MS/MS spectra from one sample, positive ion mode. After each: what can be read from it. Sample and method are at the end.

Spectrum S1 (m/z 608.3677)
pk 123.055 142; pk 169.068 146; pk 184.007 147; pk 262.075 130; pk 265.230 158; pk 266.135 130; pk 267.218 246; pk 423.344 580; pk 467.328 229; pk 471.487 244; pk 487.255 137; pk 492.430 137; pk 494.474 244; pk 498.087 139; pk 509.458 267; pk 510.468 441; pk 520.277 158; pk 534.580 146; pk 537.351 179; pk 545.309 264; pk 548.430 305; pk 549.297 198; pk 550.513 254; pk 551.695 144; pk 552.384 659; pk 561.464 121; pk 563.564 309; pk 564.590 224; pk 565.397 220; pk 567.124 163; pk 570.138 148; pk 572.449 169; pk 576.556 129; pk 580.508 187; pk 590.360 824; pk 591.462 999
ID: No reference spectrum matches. No formula scored well. Mass differences fit H2O to 590.360, C3H9N to 549.297. By mass alone: 123.055 C6H7N2O+. Retention 11.9 min.

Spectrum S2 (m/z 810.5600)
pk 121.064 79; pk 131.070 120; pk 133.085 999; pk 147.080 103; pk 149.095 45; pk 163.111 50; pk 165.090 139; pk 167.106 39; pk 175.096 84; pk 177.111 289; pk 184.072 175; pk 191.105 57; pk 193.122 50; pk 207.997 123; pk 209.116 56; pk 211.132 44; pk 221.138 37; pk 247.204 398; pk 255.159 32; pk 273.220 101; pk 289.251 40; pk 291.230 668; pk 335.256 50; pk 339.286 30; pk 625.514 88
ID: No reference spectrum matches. No formula scored well. By mass alone: 131.070 C6H11O3+, 121.064 C8H9O+. Retention 12.6 min.

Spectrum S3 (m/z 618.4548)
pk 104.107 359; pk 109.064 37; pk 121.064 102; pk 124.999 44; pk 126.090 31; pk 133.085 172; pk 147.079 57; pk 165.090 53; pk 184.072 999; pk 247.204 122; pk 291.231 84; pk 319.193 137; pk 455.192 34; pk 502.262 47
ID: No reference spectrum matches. No formula scored well. By mass alone: 133.085 C6H13O3+, 104.107 C5H14NO+. Retention 13.6 min.

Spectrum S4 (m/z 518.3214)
pk 104.107 515 C5H14NO+; pk 184.072 999 C5H15NO4P+; pk 500.312 76 C26H47NO6P+ loss of H2O; pk 518.322 132 C26H49NO7P+ precursor
ID: Likely formula C26H48NO7P ([M+H]+, ion C26H49NO7P+). Estimated probability 0.89. Retention 11.3 min.

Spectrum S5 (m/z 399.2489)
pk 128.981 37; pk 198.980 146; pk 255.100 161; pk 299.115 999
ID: Ion formula C18H40O7P+; adduct and structure open. A better scan would help confirm this. Some main peaks are unassigned, so the spectrum may be mixed. Retention 11.6 min.

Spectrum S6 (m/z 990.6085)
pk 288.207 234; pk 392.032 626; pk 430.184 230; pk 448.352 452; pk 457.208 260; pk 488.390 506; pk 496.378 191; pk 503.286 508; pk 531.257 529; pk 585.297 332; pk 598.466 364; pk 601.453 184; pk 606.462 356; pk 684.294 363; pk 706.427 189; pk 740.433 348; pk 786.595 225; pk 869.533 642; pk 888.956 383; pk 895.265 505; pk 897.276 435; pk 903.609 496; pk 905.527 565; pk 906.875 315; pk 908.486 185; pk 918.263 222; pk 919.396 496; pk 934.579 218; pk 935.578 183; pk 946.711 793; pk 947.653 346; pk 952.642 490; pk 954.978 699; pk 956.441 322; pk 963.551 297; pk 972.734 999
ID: Ion formula probably C58H90NO8P2+. Another ion of the same compound would help confirm this. Retention 12.0 min.

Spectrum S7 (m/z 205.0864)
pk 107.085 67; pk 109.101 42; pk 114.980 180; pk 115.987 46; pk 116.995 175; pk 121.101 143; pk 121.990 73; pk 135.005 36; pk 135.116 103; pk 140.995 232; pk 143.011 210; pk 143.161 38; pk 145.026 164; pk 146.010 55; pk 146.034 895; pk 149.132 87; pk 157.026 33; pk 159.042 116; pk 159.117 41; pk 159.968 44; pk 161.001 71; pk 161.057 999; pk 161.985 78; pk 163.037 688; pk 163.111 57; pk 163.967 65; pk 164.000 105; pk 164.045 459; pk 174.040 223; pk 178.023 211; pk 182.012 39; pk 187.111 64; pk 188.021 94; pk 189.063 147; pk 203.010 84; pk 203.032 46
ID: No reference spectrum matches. No formula scored well. By mass alone: 107.085 C8H11+. Retention 11.4 min.

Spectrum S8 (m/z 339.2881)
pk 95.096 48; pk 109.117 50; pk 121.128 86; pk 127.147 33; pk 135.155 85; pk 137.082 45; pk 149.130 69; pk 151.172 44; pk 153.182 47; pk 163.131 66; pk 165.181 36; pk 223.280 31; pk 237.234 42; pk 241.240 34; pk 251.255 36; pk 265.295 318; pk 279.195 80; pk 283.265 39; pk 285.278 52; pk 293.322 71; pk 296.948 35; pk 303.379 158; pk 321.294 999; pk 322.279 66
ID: Ion formula C21H39O3+; adduct and structure open. A better scan would help confirm this. Some main peaks are unassigned, so the spectrum may be mixed. Retention 12.7 min.

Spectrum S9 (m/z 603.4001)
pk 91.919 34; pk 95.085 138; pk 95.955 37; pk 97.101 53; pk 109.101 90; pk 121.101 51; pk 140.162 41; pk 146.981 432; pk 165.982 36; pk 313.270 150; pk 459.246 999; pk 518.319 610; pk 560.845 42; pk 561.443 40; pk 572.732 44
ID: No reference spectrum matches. No formula scored well. By mass alone: 121.101 C9H13+, 109.101 C8H13+, 97.101 C7H13+, 95.085 C7H11+. Retention 14.9 min.

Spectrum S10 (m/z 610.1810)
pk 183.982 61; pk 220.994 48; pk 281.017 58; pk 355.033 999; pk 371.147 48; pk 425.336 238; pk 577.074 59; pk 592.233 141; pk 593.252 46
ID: Likely siloxane background ion. A better scan would help confirm this. Estimated probability 0.93. Retention 14.3 min.

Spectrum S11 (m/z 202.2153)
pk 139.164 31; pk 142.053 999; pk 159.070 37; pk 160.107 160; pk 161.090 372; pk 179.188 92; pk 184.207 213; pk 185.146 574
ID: Ion formula probably C12H28NO+. A better scan would help confirm this. Some main peaks are unassigned, so the spectrum may be mixed. Retention 14.0 min.

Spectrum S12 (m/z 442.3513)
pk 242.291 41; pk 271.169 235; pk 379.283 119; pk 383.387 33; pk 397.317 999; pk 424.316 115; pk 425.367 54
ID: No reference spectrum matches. Tentative formulas, best first: C25H48NO5+ 0.28. Retention 14.7 min.

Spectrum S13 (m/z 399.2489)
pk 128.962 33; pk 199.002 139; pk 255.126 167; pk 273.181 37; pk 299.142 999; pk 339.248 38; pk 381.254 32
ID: Ion formula C18H40O7P+; adduct and structure open. A better scan would help confirm this. Some main peaks are unassigned, so the spectrum may be mixed. Retention 14.2 min.

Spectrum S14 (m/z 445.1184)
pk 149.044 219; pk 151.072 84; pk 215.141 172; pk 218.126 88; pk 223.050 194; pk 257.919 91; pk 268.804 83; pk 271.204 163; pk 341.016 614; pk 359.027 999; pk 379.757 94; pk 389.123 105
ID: Likely siloxane background ion. Estimated probability 0.95. Retention 14.8 min.

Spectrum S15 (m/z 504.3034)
pk 363.275 999 C22H37NO3+•; pk 486.306 103; pk 487.313 150
ID: A weak lead: LPE 20:3, C25H46NO7P, [M+H]+. A better scan would help confirm this. Estimated probability 0.63. Retention 14.8 min.

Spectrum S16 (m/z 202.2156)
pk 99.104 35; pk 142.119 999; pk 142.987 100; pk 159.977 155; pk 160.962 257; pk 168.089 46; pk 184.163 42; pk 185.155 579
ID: Ion formula probably C12H28NO+. Some main peaks are unassigned, so the spectrum may be mixed. Retention 11.0 min.

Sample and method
Organism: Mus musculus
MS platform: LTQ Orbitrap Velos
Method: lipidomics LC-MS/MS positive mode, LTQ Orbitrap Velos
Material: lung
Time: 1 days
Dataset: Mouse lung lipidome response to a wild type infectious clone of H7N9 Influenza virus and mutants
